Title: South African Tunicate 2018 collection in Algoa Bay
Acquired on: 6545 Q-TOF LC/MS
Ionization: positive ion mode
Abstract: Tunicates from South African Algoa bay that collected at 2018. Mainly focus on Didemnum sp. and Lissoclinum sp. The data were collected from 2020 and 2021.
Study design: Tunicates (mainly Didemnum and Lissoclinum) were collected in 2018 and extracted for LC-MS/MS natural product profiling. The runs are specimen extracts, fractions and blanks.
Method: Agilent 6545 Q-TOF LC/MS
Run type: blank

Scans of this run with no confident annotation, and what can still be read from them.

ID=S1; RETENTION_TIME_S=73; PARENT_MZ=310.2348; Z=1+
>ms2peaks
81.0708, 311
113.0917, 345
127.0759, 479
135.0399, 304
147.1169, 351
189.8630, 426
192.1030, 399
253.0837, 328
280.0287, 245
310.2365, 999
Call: The ion is C16H33NNaO3+. This ion alone may not settle the call. Some main peaks are unassigned, so the spectrum may be mixed.

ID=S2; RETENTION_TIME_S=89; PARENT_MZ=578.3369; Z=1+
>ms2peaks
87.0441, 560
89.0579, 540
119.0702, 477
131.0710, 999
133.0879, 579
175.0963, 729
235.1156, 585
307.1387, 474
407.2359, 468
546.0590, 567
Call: Low-mass fragments fit 131.0710 C6H11O3+, 119.0702 C5H11O3+, 87.0441 C4H7O2+. Formula: undetermined. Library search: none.

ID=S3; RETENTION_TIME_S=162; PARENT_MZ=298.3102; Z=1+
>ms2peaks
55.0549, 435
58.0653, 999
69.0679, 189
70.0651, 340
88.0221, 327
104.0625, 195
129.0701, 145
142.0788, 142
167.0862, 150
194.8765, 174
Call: Ion C19H40NO+, likely [M+H]+ of C19H39NO; structure open.
Chance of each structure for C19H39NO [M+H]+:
Tridemorph, CCCCCCCCCCCCCN1CC(C)OC(C)C1: 17%
something else: 83%
Peak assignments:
70.0651 = C4H8N+
58.0653 = C3H8N+
55.0549 = C4H7+

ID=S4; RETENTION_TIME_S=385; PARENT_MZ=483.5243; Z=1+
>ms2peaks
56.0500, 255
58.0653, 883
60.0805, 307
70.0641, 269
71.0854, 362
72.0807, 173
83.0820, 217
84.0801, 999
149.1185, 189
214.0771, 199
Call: Low-mass fragments fit 84.0801 C5H10N+, 72.0807 C4H10N+, 71.0854 C5H11+, 60.0805 C3H10N+, 58.0653 C3H8N+, 56.0500 C3H6N+. Formula candidates: C31H67N2O+ (62% of fragment height). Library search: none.

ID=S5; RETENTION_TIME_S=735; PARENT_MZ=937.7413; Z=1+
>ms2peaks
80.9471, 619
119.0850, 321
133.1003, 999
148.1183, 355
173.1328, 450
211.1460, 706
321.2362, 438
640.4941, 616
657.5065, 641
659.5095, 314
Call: Low-mass fragments fit 173.1328 C13H17+, 133.1003 C10H13+, 119.0850 C9H11+. Formula: undetermined. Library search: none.

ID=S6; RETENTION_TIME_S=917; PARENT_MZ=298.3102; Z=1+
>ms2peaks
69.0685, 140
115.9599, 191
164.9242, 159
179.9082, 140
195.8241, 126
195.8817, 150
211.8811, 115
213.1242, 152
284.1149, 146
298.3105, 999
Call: Best ion formula, uncertain: C19H40NO+. Some main peaks are unassigned, so the spectrum may be mixed.
